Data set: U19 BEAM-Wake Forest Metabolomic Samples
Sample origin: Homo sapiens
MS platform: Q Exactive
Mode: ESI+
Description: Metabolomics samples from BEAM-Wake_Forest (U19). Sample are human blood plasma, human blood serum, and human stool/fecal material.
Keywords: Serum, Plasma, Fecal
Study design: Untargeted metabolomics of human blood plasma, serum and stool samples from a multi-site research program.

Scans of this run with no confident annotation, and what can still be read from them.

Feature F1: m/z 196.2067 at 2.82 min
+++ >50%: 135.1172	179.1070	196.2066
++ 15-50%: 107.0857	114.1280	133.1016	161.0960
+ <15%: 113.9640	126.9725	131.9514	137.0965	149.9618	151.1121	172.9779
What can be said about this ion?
Ion formula probably C13H26N+. A better scan would help confirm this. Some main peaks are unassigned, so the spectrum may be mixed.

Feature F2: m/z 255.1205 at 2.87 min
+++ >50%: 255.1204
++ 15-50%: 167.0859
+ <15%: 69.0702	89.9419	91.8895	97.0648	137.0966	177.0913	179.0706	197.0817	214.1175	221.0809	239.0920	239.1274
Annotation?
The ion is C11H20NaO5+. Another ion of the same compound would help confirm this.

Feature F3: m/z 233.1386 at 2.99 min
+++ >50%: 83.0857 [C6H11+]	111.0807 [C7H11O+]	175.0969 [C8H15O4+ (loss of C3H6O)]	215.1280 [C11H19O4+ (loss of H2O)]
++ 15-50%: 55.0548 [C4H7+]	157.0861 [C8H13O3+ (loss of C3H8O2)]
+ <15%: 69.0703 [C5H9+]	84.0890	101.0598 [C5H9O2+]	111.0443 [C6H7O2+]	129.0913 [C7H13O2+]	139.0758 [C8H11O2+ (loss of C3H10O3)]	176.1001	216.1315
Which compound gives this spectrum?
[M+H]+ of C11H20O5; a weak lead is 8-(3-hydroxypropoxy)-8-oxooctanoic acid, O=C(O)CCCCCCC(=O)OCCCO or something close to it. Estimated probability 0.52.
Chance of each structure for C11H20O5 [M+H]+: 8-(3-hydroxypropoxy)-8-oxooctanoic acid, O=C(O)CCCCCCC(=O)OCCCO (38%); CC(O)COC(=O)CCCCCCC(=O)O (in silico) (4%); something else (58%)

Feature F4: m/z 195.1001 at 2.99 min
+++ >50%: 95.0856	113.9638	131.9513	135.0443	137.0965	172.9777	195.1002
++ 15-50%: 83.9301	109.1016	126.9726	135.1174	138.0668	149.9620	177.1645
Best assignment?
Ion formula probably C9H16NaO3+. Another ion of the same compound would help confirm this.

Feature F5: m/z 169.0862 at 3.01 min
+++ >50%: 109.0651 [C7H9O+ (loss of C2H4O2)]	123.0808 [C8H11O+ (loss of CH2O2)]	124.1125	125.1077
++ 15-50%: 55.0548 [C4H7+]	79.0545 [C6H7+ (loss of C3H6O3)]	81.0701 [C6H9+ (loss of C3H4O3)]	95.0856 [C7H11+ (loss of C2H2O3)]	100.1123	111.0443 [C6H7O2+ (loss of C3H6O)]	140.1311	151.0757 [C9H11O2+ (loss of H2O)]	169.0861 [C9H13O3+ (precursor)]
+ <15%: 125.0600 [C7H9O2+ (loss of C2H4O)]
Annotation?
Likely formula C9H12O3 ([M+H]+, ion C9H13O3+). Estimated probability 0.87.

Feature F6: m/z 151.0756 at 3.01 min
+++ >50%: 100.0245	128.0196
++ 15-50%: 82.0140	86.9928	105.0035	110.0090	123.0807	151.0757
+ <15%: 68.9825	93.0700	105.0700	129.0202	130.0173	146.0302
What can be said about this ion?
The ion is C9H11O2+. Another ion of the same compound would help confirm this. Some main peaks are unassigned, so the spectrum may be mixed.

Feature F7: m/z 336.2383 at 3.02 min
+++ >50%: 151.0757 [C9H11O2+]	169.0862 [C9H13O3+]	187.0970
++ 15-50%: 91.8877	123.0808 [C8H11O+]	255.1596 [C14H23O4+ (loss of C2H11NO2)]	273.1706 [C14H25O5+ (loss of C2H9NO)]	277.1023
+ <15%: 81.0702 [C6H9+]	91.8908	105.0704 [C8H9+]	141.0916 [C8H13O2+]	188.1010	239.7295
Which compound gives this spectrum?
Ion formula probably C16H34NO6+. Another ion of the same compound would help confirm this. Estimated probability 0.73.

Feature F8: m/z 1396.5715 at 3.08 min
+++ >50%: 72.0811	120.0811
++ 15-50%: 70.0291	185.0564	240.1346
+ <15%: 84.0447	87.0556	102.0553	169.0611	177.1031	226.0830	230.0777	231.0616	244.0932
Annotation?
Low-mass fragments fit 169.0611 C7H9N2O3+, 120.0811 C8H10N+, 102.0553 C4H8NO2+, 87.0556 C3H7N2O+, 84.0447 C4H6NO+, 72.0811 C4H10N+, 70.0291 C3H4NO+.

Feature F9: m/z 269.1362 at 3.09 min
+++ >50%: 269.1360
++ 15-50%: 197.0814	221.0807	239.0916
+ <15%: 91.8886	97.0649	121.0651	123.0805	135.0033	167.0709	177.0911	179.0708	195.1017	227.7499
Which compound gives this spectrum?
Ion formula probably C12H22NaO5+. Another ion of the same compound would help confirm this.

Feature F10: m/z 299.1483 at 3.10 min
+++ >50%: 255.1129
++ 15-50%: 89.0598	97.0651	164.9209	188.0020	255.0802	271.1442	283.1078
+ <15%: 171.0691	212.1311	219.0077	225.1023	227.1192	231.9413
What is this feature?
Low-mass fragments fit 97.0651 C6H9O+, 89.0598 C4H9O2+.

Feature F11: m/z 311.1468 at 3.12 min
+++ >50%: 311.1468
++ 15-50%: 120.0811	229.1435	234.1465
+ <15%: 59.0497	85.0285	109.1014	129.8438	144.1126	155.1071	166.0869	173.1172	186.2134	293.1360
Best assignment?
Low-mass fragments fit 173.1172 C9H17O3+, 166.0869 C9H12NO2+, 155.1071 C9H15O2+, 120.0811 C8H10N+, 109.1014 C8H13+, 85.0285 C4H5O2+, 59.0497 C3H7O+.

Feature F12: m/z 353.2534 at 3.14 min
+++ >50%: 59.0496 [C3H7O+]
++ 15-50%: 103.0755 [C5H11O2+]
+ <15%: 60.0530	80.9480	90.9768	101.0600 [C5H9O2+]	117.0914 [C6H13O2+]	158.9642	161.1174 [C8H17O3+]	217.0814	302.7098	319.3448	327.2187
Best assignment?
Likely formula C17H36O7 ([M+H]+, ion C17H37O7+). Estimated probability 0.86.

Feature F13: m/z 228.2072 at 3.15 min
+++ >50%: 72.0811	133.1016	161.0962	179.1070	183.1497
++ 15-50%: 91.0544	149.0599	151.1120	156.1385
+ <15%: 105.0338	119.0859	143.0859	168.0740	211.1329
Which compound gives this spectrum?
Ion formula probably C12H26N3O+. A better scan would help confirm this. Some main peaks are unassigned, so the spectrum may be mixed.

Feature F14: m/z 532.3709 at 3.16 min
+++ >50%: 89.0598 [C4H9O2+]	133.0863 [C6H13O3+]
++ 15-50%: 59.0496 [C3H7O+]	103.0755 [C5H11O2+]	147.1019 [C7H15O3+]
+ <15%: 87.0442 [C4H7O2+]	90.0631	101.0599 [C5H9O2+]	177.1125 [C8H17O4+]	191.1283 [C9H19O4+]
What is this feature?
Likely formula C24H50O11 ([M+NH4]+, ion C24H54NO11+). Class: Organooxygen compounds. Estimated probability 0.89.
Chance of each structure for C24H50O11 [M+NH4]+: COCCOCCOCCOCCOCCOCCOCCOCCOCCOCCOC(C)C (17%); something else (83%)

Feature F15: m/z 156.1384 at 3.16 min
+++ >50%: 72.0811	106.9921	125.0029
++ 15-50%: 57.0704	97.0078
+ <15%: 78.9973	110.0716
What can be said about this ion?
Likely formula C9H17NO ([M+H]+, ion C9H18NO+). Some main peaks are unassigned, so the spectrum may be mixed.

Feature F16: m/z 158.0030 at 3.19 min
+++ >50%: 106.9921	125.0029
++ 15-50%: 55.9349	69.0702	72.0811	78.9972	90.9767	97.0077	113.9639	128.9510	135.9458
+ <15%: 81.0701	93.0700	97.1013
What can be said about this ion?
Unknown.

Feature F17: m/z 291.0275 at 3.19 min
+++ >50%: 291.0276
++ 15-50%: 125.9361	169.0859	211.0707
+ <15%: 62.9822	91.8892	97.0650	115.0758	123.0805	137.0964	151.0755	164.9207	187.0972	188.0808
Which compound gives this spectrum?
Losses from the precursor: SO3 to 211.0707. Low-mass fragments fit 123.0805 C8H11O+, 115.0758 C6H11O2+, 97.0650 C6H9O+.

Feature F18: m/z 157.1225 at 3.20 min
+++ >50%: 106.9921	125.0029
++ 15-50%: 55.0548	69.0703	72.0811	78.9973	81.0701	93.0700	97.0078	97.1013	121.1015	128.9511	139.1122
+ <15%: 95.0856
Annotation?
Likely formula C9H16O2 ([M+H]+, ion C9H17O2+). Some main peaks are unassigned, so the spectrum may be mixed.

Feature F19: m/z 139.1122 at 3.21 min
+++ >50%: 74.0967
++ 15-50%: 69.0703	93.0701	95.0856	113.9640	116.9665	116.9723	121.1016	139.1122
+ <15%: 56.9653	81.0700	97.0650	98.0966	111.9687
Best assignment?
Losses from the precursor: H2O to 121.1016, C3H6 to 97.0650, C2H6O to 93.0701. Low-mass fragments fit 121.1016 C9H13+, 98.0966 C6H12N+, 97.0650 C6H9O+, 95.0856 C7H11+, 93.0701 C7H9+, 81.0700 C6H9+, 69.0703 C5H9+.

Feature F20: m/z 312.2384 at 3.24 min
+++ >50%: 120.0811
++ 15-50%: 74.0968	89.0599 [C4H9O2+]	91.8888	123.0809 [C8H11O+]	149.0238	203.1106
+ <15%: 90.0631	90.9768	91.0545 [C7H7+]	166.0865	194.1628	201.9412	294.1776
Best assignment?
The ion is C14H34NO6+. Class: Organooxygen compounds. A better scan would help confirm this. Estimated probability 0.98.

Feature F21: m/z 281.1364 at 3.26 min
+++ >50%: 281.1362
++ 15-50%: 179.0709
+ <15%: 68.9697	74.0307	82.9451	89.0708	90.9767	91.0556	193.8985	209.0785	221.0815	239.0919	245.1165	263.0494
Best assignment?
Ion formula probably C13H22NaO5+. Another ion of the same compound would help confirm this.

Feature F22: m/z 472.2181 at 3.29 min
+++ >50%: 59.0497 [C3H7O+]	87.0442 [C4H7O2+]	117.0549 [C5H9O3+]	165.0913 [C10H13O2+]
++ 15-50%: 89.0598 [C4H9O2+]	103.0392 [C4H7O3+]
+ <15%: 64.9779	101.0599 [C5H9O2+]	103.0755 [C5H11O2+]	118.0584	131.0707 [C6H11O3+]	133.0864 [C6H13O3+]	166.0947	261.1483 [C16H21O3+]
What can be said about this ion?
[M+NH4]+ of C22H30O10; probably alpha-CEHC glucuronide, Cc1c(C)c2c(c(C)c1OC1OC(C(=O)O)C(O)C(O)C1O)CCC(C)(CCC(=O)O)O2 or a near isomer. A better scan would help confirm this. Estimated probability 0.80.
Chance of each structure for C22H30O10 [M+NH4]+: alpha-CEHC glucuronide, Cc1c(C)c2c(c(C)c1OC1OC(C(=O)O)C(O)C(O)C1O)CCC(C)(CCC(=O)O)O2 (33%); something else (67%)

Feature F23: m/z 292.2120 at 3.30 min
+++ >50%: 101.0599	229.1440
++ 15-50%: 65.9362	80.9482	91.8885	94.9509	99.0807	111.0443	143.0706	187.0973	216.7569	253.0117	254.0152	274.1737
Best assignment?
Ion formula probably C14H30NO5+.

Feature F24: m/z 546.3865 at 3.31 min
+++ >50%: 59.0497 [C3H7O+]	89.0598 [C4H9O2+]
++ 15-50%: 103.0755 [C5H11O2+]	133.0864 [C6H13O3+]	147.1020 [C7H15O3+]
+ <15%: 87.0442 [C4H7O2+]	90.0631	101.0599 [C5H9O2+]	117.0550 [C5H9O3+]	161.1175 [C8H17O3+]	191.1283 [C9H19O4+]	205.1439 [C10H21O4+]
Annotation?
Ion formula probably C25H56NO11+. Class: Organooxygen compounds. Estimated probability 0.61.
Chance of each structure for C25H52O11 [M+NH4]+: CCCCOCCOCCOCCOCCOCCOCCOCCOCCOCCOCCOC (24%); something else (76%)

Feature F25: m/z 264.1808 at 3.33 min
+++ >50%: 229.1437 [C12H21O4+ (loss of H2O + NH3)]
++ 15-50%: 97.1013 [C7H13+]	125.0965 [C8H13O+]	171.1018 [C9H15O3+ (loss of C3H11NO2)]	189.1126 [C9H17O4+ (loss of C3H9NO)]	230.1470
+ <15%: 83.0857 [C6H11+]	107.0857 [C8H11+]
What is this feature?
[M+NH4]+ of C12H22O5; a weak lead is 9-(3-hydroxypropoxy)-9-oxononanoic acid, O=C(O)CCCCCCCC(=O)OCCCO or something close to it. Estimated probability 0.52.
Chance of each structure for C12H22O5 [M+NH4]+: 9-(3-hydroxypropoxy)-9-oxononanoic acid, O=C(O)CCCCCCCC(=O)OCCCO (31%); 9-(2-hydroxypropoxy)-9-oxononanoic acid, CC(O)COC(=O)CCCCCCCC(=O)O (19%); something else (50%)

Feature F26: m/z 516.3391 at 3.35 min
+++ >50%: 59.0497 [C3H7O+]	103.0391 [C4H7O3+]	117.0549 [C5H9O3+]
++ 15-50%: 87.0442 [C4H7O2+]	89.0598 [C4H9O2+]	103.0755 [C5H11O2+]	269.1362
+ <15%: 73.0651 [C4H9O+]	101.0599 [C5H9O2+]	131.0708 [C6H11O3+]	133.0863 [C6H13O3+]	147.1018 [C7H15O3+]	161.0808 [C7H13O4+]	270.1403
Best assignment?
Likely formula C23H46O11 ([M+NH4]+, ion C23H50NO11+). Class: Carboxylic acids and derivatives. Estimated probability 0.81.
Chance of each structure for C23H46O11 [M+NH4]+: COCCOCCOCCOCCOCCOCCOCCOCCOCC(=O)OC(C)(C)C (33%); CCCCOCCOCCOCCOCCOCCOCCOCCOCCOCC(=O)OC (13%); something else (54%)

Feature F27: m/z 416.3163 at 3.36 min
+++ >50%: 181.0863 [C10H13O3+]	416.3162 [C26H42NO3+ (precursor)]
++ 15-50%: 182.0899	291.1181
+ <15%: 111.0444 [C6H7O2+]	168.1057	198.1680	223.0968	228.2076	295.1135	300.1429	310.1003	344.8724	356.1060
Identity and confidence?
Ion formula probably C26H42NO3+. Estimated probability 0.75.

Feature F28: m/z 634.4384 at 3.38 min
+++ >50%: 89.0598 [C4H9O2+]	133.0863 [C6H13O3+]
++ 15-50%: 59.0496 [C3H7O+]	103.0755 [C5H11O2+]	147.1020 [C7H15O3+]
+ <15%: 87.0442 [C4H7O2+]	101.0599 [C5H9O2+]	131.0706 [C6H11O3+]	177.1124 [C8H17O4+]	191.1282 [C9H19O4+]
What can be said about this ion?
Likely formula C29H60O13 ([M+NH4]+, ion C29H64NO13+). Class: Organooxygen compounds. Estimated probability 0.88.
Chance of each structure for C29H60O13 [M+NH4]+: CCCCOCCOCCOCCOCCOCCOCCOCCOCCOCCOCCOCCOCCOC (14%); something else (86%)

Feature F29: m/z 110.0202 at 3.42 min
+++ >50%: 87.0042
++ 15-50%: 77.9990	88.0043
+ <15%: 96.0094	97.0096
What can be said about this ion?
Likely magnesium adduct ion: MgC2H4N3O+. Estimated probability 0.91.
